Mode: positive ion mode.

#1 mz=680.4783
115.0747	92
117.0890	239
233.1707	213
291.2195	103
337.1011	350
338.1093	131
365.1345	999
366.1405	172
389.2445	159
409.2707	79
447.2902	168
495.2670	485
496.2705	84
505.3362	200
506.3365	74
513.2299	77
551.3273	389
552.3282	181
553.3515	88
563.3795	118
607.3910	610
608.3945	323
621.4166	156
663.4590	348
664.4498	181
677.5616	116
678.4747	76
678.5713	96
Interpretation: Tentative composition C42H67NO4P+. A better scan would help confirm this. RT = 12.5 min

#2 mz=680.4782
117.0870	93
175.1300	41
233.1731	51
337.1020	136
338.1064	50
365.1332	350
366.1398	73
389.2494	68
439.2014	149	C26H32O4P+
440.2000	45
447.2915	71
495.2640	863	C30H40O4P+
496.2683	262
497.2668	41
505.3326	91
551.3279	999	C34H48O4P+
552.3330	344
553.3347	80
563.3754	99
607.3896	668	C38H56O4P+
608.3932	293
609.4012	89
621.4134	48
663.4521	386	C42H64O4P+
664.4548	118
665.4696	48
Interpretation: [M+NH4]+ of C42H63O4P, probably Tris(2,4-di-tert-butylphenyl)phosphate, CC(C)(C)c1ccc(OP(=O)(Oc2ccc(C(C)(C)C)cc2C(C)(C)C)Oc2ccc(C(C)(C)C)cc2C(C)(C)C)c(C(C)(C)C)c1. Likely class: Organic phosphoric acids and derivatives. RT = 12.6 min.
Ranked candidates for C42H63O4P [M+NH4]+: Tris(2,4-di-tert-butylphenyl)phosphate, CC(C)(C)c1ccc(OP(=O)(Oc2ccc(C(C)(C)C)cc2C(C)(C)C)Oc2ccc(C(C)(C)C)cc2C(C)(C)C)c(C(C)(C)C)c1 (0.78); none of these (0.22)

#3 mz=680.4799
115.0717	42
117.0902	51
175.1313	56
233.1715	94
337.1027	166
365.1347	329
366.1377	63
389.2505	44
439.2029	91	C26H32O4P+
447.2913	70
495.2648	866	C30H40O4P+
496.2693	212
505.3294	79
551.3287	999	C34H48O4P+
552.3300	314
553.3326	96
563.3785	107
607.3909	970	C38H56O4P+
608.3935	395
609.3958	86
613.4766	44
621.4183	78
663.4525	747	C42H64O4P+
664.4578	299
665.4567	62
Interpretation: [M+NH4]+ of C42H63O4P, probably Tris(2,4-di-tert-butylphenyl)phosphate, CC(C)(C)c1ccc(OP(=O)(Oc2ccc(C(C)(C)C)cc2C(C)(C)C)Oc2ccc(C(C)(C)C)cc2C(C)(C)C)c(C(C)(C)C)c1. RT = 12.6 min.
Ranked candidates for C42H63O4P [M+NH4]+: Tris(2,4-di-tert-butylphenyl)phosphate, CC(C)(C)c1ccc(OP(=O)(Oc2ccc(C(C)(C)C)cc2C(C)(C)C)Oc2ccc(C(C)(C)C)cc2C(C)(C)C)c(C(C)(C)C)c1 (0.78); none of these (0.22)

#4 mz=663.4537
383.1396	75	C22H24O4P+
439.2029	212	C26H32O4P+
440.2047	80
495.2631	757	C30H40O4P+
496.2684	224
551.2647	41
551.3267	530	C34H48O4P+
552.3351	92
553.3389	43
607.3892	198	C38H56O4P+
608.3978	116	C38H57O4P+•
661.5383	999
663.4634	130
Interpretation: Composition C42H64O4P+; not identified further. Likely class: Organic phosphoric acids and derivatives. RT = 12.6 min

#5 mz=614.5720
121.0972	45
303.1951	49
309.2768	999	C20H37O2+
310.2811	204
311.2856	60
599.5019	45
611.5276	58
Interpretation: Ion C37H76NO5+, likely [M+NH4]+ of C37H72O5; structure open. RT = 12.6 min

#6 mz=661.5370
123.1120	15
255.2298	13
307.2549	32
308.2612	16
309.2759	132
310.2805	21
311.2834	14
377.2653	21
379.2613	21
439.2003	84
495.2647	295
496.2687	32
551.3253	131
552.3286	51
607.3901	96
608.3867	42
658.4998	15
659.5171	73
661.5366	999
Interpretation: Tentative composition C39H74NaO6+. Another ion of the same compound would help confirm this. RT = 12.6 min

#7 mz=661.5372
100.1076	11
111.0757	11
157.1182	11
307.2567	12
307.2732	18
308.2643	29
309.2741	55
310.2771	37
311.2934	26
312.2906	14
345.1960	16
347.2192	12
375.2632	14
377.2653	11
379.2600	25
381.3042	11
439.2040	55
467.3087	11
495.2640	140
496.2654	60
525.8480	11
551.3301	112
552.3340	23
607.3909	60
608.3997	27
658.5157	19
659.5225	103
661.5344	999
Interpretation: Tentative composition C39H74NaO6+. Another ion of the same compound would help confirm this. RT = 12.6 min

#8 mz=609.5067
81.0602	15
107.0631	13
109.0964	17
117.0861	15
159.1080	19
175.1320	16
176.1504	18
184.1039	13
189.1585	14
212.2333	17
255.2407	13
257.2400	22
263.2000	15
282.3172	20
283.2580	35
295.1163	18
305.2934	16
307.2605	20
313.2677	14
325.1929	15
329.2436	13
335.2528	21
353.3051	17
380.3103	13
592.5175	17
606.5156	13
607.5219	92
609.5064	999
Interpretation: Tentative composition C37H69O6+. A better scan would help confirm this. RT = 12.7 min

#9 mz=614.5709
301.1706	55
309.2767	999	C20H37O2+
310.2803	178
311.2855	71
329.2395	48
331.2519	48
611.5043	60
Interpretation: Ion C37H76NO5+, likely [M+NH4]+ of C37H72O5; structure open. RT = 12.7 min

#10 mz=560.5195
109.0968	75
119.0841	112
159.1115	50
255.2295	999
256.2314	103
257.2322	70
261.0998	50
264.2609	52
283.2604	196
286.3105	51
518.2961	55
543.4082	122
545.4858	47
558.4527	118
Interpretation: Tentative composition C33H70NO5+. A better scan would help confirm this. RT = 12.7 min

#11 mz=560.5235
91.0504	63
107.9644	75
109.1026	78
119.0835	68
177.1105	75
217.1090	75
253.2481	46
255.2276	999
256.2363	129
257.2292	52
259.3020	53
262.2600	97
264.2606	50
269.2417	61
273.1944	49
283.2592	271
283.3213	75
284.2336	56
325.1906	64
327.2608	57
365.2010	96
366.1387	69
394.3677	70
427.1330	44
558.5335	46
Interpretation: Tentative composition C33H70NO5+. A better scan would help confirm this. Some main peaks are unassigned, so the spectrum may be mixed. RT = 12.8 min

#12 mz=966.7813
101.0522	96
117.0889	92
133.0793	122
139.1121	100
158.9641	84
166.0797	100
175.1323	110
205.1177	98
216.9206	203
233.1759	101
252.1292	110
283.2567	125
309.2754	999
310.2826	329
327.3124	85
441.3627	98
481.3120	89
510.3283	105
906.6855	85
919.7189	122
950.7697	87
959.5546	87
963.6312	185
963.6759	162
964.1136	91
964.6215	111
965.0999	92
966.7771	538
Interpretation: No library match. Formula: undetermined. By mass alone: 139.1121 C9H15O+. RT = 12.8 min

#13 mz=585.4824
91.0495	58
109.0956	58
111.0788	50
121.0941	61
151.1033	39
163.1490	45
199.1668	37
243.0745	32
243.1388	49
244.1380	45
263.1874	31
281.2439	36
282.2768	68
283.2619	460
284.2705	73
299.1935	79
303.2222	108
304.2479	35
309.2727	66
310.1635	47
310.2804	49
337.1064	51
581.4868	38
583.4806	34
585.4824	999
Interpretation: Tentative composition C36H66NaO4+. A better scan would help confirm this. RT = 12.9 min

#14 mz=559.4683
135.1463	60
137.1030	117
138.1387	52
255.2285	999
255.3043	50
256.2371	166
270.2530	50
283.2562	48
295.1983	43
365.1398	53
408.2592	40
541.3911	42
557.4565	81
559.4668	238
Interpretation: Tentative composition C34H64NaO4+. Another ion of the same compound would help confirm this. Some main peaks are unassigned, so the spectrum may be mixed. RT = 12.9 min

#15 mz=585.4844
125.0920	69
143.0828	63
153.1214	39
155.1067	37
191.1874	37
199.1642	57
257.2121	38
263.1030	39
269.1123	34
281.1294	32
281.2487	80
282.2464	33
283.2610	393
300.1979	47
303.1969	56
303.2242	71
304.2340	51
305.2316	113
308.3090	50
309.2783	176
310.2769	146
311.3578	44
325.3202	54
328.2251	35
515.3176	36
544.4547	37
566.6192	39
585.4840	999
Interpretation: Composition C36H66NaO4+; not identified further. Another ion of the same compound would help confirm this. RT = 12.9 min

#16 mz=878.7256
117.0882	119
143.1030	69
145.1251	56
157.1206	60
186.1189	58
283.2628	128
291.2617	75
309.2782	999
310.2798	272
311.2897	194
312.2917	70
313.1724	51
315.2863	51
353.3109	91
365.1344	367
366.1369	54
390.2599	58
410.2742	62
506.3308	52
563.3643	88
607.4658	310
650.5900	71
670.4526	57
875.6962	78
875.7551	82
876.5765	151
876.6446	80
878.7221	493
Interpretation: Tentative composition C56H96NO6+. A better scan would help confirm this. RT = 12.9 min

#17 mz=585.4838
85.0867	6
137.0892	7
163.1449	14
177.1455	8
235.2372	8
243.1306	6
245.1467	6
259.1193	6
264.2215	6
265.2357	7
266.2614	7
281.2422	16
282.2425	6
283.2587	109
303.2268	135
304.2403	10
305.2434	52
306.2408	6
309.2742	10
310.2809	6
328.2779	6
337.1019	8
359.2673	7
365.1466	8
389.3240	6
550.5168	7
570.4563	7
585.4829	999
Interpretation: Tentative composition C36H66NaO4+. RT = 12.9 min

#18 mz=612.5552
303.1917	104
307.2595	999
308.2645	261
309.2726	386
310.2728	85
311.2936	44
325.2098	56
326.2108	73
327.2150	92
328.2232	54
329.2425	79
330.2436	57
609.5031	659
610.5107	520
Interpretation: Tentative composition C37H74NO5+. Some main peaks are unassigned, so the spectrum may be mixed. RT = 12.9 min

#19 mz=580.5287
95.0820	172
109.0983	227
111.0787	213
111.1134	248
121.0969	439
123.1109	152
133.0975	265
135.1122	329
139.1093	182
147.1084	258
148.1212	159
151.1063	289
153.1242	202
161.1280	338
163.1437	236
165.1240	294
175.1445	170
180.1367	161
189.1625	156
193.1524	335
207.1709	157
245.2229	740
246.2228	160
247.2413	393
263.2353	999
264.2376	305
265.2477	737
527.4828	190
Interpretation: Ion C36H70NO4+, likely [M+NH4]+ of C36H66O4; structure open. Some main peaks are unassigned, so the spectrum may be mixed. RT = 12.9 min

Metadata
Organism: Homo sapiens
Instrument: maXis
Study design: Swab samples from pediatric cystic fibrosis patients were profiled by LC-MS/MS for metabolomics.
Clinical group: pediatric cystic fibrosis
Method: maXis LC-MS/MS
Data set: Pediatric CF samples
Keywords: Cystic fibrosis, pediatric
